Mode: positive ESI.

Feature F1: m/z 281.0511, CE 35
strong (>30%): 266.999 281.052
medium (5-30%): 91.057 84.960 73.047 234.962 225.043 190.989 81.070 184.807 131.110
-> Reads as siloxane background ion. (p = 0.95). RT 47 s.

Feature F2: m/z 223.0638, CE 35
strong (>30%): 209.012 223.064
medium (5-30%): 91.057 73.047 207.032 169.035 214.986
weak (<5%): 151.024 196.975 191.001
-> Reads as metal adduct ion. (p = 0.55). RT 47 s.

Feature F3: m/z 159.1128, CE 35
strong (>30%): 131.118 [C6H15N2O+ loss of CO]
medium (5-30%): 159.113 [precursor] 114.971 55.934 72.937 88.076 [C4H10NO+ loss of C3H5NO] 135.945 70.065 [C4H8N+ loss of C3H7NO2] 90.948 107.950 96.961 113.107 [C6H13N2+ loss of CH2O2] 71.929
weak (<5%): 98.060 [C5H8NO+ loss of C2H7NO]
-> Tentatively 4-(2-hydroxyethyl)piperazine-1-carbaldehyde, O=CN1CCN(CCO)CC1 or a related isomer (C7H14N2O2, [M+H]+). (p = 0.52) The spectrum may be mixed. RT 48 s.
Chance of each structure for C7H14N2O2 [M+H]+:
  4-(2-hydroxyethyl)piperazine-1-carbaldehyde, O=CN1CCN(CCO)CC1 42%
  2-(2-hydroxyethyl)piperazine-1-carbaldehyde, O=CN1CCNCC1CCO 3%
  other 55%

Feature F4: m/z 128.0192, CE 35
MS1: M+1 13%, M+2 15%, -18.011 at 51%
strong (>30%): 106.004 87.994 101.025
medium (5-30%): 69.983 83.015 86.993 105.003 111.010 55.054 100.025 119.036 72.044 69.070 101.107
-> No annotation. RT 48 s.

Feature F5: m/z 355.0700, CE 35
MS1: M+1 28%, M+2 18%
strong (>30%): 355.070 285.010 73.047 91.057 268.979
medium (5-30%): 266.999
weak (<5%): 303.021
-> Reads as siloxane background ion. (p = 0.95). RT 49 s.

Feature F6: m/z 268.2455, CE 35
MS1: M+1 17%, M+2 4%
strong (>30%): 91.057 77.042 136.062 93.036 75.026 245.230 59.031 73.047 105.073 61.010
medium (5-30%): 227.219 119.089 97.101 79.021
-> No annotation. RT 49 s.

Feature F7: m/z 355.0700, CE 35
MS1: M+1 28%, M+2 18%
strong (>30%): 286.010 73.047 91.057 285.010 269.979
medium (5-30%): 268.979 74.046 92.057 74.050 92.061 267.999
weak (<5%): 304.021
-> Reads as siloxane background ion. This scan alone may not settle the call. (p = 0.93). RT 49 s.

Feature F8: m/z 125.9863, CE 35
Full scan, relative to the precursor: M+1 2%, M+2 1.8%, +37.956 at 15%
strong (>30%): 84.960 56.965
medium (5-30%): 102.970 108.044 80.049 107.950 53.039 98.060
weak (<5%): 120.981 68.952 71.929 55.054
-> Reads as calcium adduct ion (CaC3H4NO2+). (p = 0.65). RT 50 s.

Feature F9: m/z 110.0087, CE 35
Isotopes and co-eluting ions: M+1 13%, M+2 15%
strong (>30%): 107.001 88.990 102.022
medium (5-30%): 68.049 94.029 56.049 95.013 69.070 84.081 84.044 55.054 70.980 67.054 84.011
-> Reads as magnesium adduct ion (MgC3H4NO2+). This scan alone may not settle the call. (p = 0.94). RT 50 s.

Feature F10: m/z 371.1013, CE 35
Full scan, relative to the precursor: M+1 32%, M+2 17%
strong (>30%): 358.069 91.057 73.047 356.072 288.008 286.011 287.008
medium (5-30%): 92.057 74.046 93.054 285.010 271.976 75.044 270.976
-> Reads as metal adduct ion. (p = 0.50). RT 50 s.

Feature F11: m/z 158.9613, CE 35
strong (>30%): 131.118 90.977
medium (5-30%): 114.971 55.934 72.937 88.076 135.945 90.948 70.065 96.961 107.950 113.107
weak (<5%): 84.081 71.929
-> Reads as iron adduct ion (FeC3H5NO3+). (p = 0.97) The spectrum may be mixed. RT 50 s.

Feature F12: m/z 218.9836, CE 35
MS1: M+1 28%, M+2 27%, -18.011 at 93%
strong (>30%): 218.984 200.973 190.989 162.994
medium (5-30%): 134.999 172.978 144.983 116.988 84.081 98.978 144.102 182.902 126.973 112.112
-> Neutral losses: H2O to 200.973, CO to 190.989, CH2O2 to 172.978, C2H2O3 to 144.983. RT 51 s.

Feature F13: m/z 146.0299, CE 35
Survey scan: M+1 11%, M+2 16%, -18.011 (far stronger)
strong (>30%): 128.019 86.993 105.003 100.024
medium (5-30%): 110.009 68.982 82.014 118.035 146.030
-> Reads as magnesium adduct ion (MgC3H8NO4+). (p = 0.95). RT 51 s.

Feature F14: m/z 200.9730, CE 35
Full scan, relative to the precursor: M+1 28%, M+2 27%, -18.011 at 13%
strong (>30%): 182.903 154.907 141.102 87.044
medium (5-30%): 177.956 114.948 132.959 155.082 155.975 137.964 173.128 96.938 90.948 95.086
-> No annotation. RT 51 s.

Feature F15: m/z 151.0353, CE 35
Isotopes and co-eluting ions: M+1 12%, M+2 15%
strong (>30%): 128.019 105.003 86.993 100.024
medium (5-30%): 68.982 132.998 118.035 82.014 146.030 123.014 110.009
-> Reads as magnesium adduct ion (MgC5H7N2O2+). (p = 0.59). RT 51 s.

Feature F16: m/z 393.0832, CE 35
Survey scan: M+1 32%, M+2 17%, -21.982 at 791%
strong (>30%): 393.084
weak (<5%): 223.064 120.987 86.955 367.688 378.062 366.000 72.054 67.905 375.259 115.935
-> Reads as siloxane background ion. (p = 0.95). RT 51 s.

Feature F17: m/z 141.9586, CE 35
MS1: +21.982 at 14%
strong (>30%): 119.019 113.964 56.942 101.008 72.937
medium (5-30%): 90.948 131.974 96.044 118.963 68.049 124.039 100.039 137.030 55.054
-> Reads as iron adduct ion (FeC3H4NO2+). (p = 0.93). RT 51 s.

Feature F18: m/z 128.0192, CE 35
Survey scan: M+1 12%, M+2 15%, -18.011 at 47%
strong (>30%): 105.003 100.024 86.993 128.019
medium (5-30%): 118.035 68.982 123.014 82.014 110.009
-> Reads as magnesium adduct ion (MgC3H6NO3+). (p = 0.73). RT 51 s.

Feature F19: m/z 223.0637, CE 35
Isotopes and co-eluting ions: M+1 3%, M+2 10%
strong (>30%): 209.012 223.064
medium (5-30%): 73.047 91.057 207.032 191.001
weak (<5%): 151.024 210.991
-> Reads as metal adduct ion. (p = 0.55). RT 52 s.

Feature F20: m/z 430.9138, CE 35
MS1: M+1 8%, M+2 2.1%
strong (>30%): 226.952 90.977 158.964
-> Reads as inorganic or metal-containing ion. (p = 0.80). RT 52 s.

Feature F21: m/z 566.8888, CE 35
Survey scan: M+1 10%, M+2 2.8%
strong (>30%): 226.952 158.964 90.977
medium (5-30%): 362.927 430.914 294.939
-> Reads as inorganic or metal-containing ion. (p = 0.80). RT 52 s.

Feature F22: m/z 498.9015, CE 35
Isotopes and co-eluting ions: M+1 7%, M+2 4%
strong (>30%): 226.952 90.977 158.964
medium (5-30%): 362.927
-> Reads as salt cluster ion (C7H3O10F6Na6+). (p = 0.96). RT 52 s.

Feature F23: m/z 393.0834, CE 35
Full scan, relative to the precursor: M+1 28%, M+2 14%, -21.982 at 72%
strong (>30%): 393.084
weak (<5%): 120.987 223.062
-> Reads as inorganic or metal-containing ion. This scan alone may not settle the call. (p = 0.78). RT 54 s.

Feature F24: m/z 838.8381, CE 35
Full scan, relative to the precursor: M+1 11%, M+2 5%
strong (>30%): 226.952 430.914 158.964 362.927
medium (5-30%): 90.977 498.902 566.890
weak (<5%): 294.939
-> Reads as salt cluster ion (C12H8O20F6Na11+). This scan alone may not settle the call. (p = 0.88). RT 56 s.

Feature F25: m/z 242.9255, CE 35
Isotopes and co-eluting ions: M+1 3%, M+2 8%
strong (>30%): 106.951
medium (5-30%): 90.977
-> Reads as inorganic or metal-containing ion. (p = 0.80). RT 57 s.

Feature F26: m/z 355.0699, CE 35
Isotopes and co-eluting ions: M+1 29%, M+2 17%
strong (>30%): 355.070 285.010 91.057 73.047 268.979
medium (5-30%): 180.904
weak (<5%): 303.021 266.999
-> Reads as siloxane background ion. (p = 0.95). RT 59 s.

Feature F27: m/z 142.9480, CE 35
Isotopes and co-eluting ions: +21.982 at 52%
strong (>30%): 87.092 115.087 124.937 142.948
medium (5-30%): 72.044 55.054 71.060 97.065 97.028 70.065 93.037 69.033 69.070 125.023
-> Neutral losses: H2O to 124.937. RT 61 s.

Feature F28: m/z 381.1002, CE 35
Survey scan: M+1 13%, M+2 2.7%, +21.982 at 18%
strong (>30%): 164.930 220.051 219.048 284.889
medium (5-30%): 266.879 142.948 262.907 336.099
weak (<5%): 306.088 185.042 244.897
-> Best ion formula, uncertain: C12H22NaO12+. Some main peaks are unassigned, so the spectrum may be mixed. RT 61 s.

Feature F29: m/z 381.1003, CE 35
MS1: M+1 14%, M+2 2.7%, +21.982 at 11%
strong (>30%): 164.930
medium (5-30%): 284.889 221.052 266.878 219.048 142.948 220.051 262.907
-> Best ion formula, uncertain: C12H22NaO12+. Some main peaks are unassigned, so the spectrum may be mixed. RT 63 s.

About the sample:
Source: Homo sapiens
MS platform: Thermo Orbitrap Fusion Lumos Tribrid
Study design: Pre-infusion CD19 CAR-T cell products from leukemia patients were profiled by untargeted metabolomics. The design compares products from patients with long-term versus short-term clinical response.
Material: pre-infusion CD19 CAR-T cells
Clinical group: leukemia
Method: reversed-phase positive mode
Sample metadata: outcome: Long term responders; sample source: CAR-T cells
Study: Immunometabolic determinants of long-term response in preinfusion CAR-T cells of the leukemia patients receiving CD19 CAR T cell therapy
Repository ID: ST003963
